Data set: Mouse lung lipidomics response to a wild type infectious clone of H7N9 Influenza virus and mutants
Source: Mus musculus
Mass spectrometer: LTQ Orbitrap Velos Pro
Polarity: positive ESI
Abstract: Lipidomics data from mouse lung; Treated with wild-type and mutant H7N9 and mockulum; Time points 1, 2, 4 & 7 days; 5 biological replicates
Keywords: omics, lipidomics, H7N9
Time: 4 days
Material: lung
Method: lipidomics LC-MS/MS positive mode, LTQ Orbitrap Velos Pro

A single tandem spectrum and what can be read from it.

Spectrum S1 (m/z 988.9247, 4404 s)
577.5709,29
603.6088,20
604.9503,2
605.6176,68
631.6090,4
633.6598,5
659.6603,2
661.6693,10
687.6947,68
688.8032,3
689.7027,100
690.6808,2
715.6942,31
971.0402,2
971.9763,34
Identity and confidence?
Best ion formula, uncertain: C63H122NO6+.
